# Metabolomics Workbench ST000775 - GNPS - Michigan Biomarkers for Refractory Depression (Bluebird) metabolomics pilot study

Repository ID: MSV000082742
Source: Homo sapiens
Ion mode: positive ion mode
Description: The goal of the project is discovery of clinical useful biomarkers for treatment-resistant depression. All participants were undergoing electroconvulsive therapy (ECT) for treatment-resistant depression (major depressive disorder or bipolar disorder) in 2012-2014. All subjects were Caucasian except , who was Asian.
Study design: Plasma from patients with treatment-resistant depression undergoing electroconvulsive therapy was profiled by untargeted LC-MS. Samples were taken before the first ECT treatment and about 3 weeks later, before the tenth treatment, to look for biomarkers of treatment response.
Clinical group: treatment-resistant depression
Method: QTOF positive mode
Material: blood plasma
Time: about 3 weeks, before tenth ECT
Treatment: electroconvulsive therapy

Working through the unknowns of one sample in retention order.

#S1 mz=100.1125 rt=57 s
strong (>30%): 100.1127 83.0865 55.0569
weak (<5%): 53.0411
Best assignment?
The ion is C6H14N+.

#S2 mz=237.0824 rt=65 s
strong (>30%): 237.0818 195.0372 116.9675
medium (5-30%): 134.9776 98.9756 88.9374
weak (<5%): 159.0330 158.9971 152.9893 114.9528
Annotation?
Likely calcium adduct ion: CaC8H21O3S+. (p = 0.93)

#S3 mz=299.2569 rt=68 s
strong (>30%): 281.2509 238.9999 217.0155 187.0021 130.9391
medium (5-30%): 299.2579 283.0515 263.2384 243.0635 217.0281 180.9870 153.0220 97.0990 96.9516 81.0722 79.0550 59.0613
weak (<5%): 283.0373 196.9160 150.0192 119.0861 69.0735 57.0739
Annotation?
Ion formula probably C18H35O3+. Much of the strong signal is not assigned to this ion.

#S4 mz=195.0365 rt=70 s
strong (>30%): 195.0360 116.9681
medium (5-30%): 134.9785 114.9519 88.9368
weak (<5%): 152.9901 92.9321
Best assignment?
Likely inorganic or metal-containing ion. (p = 0.80)

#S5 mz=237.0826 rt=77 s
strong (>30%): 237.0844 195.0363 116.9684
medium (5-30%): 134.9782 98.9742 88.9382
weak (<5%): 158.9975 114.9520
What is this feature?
Likely calcium adduct ion: CaC8H21O3S+. (p = 0.93)

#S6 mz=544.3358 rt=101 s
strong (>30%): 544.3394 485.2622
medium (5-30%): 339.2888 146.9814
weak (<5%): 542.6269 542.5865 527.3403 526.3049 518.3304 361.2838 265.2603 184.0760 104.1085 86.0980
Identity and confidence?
The ion is C26H52NNaO7P+.

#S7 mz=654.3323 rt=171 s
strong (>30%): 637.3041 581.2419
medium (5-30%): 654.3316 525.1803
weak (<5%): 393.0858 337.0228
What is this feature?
[M+NH4]+ of C33H50O8P2; best candidate, uncertain: CC(C)(C)c1ccc(OP2(=O)OCC3(CO2)COP(=O)(Oc2ccc(C(C)(C)C)cc2C(C)(C)C)OC3)c(C(C)(C)C)c1. (p = 0.63).
Ranked candidates for C33H50O8P2 [M+NH4]+: CC(C)(C)c1ccc(OP2(=O)OCC3(CO2)COP(=O)(Oc2ccc(C(C)(C)C)cc2C(C)(C)C)OC3)c(C(C)(C)C)c1 (0.63); something else (0.37)
Peak assignments: 525.1803 C25H35O8P2+; 581.2419 C29H43O8P2+; 637.3041 C33H51O8P2+; 654.3316 precursor

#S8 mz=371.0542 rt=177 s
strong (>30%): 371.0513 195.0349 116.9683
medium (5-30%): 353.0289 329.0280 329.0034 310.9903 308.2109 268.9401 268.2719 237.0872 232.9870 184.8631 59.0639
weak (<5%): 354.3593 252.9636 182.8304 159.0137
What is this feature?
Likely metal adduct ion. This scan alone may not settle the call. (p = 0.74)

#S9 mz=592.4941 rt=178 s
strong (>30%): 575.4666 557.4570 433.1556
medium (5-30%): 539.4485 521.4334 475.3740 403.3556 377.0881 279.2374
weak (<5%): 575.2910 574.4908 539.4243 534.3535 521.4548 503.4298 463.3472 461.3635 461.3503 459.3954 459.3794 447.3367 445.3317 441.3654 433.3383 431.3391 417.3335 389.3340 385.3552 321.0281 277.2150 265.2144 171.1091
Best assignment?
Likely formula C36H62O5 ([M+NH4]+, ion C36H66NO5+). This scan alone may not settle the call. (p = 0.70).
Peak assignments: 539.4485 C36H59O3+; 557.4570 C36H61O4+; 575.4666 C36H63O5+

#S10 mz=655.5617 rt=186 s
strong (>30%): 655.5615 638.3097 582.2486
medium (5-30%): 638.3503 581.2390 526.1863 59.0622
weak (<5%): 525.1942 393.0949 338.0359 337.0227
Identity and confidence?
The ion is C38H75N2O6+. Another ion of the same compound would help confirm this. Much of the strong signal is not assigned to this ion.

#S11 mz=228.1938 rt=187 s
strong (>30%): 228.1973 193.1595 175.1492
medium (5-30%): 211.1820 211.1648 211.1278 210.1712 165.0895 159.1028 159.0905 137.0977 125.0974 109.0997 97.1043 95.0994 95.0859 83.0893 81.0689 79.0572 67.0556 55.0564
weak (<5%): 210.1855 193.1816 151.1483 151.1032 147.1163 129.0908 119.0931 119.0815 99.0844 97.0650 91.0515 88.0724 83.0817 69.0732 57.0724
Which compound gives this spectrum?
No confident formula. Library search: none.

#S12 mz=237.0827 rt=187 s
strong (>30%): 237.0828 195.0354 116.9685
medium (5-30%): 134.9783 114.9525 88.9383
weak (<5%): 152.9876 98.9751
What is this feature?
Likely calcium adduct ion: CaC8H21O3S+. (p = 0.93)

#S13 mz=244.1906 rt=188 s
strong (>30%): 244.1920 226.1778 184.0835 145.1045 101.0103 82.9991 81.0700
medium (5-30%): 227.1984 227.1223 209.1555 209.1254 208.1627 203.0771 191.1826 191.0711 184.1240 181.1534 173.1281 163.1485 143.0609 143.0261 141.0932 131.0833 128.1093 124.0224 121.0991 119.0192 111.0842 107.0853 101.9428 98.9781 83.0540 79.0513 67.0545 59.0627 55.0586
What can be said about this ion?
The ion is C13H26NO3+.

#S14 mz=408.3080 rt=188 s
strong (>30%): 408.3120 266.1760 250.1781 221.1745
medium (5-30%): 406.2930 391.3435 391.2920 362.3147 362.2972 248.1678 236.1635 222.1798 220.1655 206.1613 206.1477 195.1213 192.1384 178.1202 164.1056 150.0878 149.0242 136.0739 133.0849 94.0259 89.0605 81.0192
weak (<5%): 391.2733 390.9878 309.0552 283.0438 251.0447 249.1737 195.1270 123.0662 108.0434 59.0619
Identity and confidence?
Ion formula probably C24H42NO4+. This scan alone may not settle the call.

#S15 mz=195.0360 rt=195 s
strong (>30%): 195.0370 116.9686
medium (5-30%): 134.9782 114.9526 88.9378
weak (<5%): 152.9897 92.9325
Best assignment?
Likely inorganic or metal-containing ion. (p = 0.80)

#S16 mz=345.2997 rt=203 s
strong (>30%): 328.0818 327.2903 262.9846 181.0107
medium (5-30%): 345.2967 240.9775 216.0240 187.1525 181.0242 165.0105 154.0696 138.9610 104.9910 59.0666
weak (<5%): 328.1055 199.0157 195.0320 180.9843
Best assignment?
The ion is C20H41O4+. This scan alone may not settle the call. Much of the strong signal is not assigned to this ion.
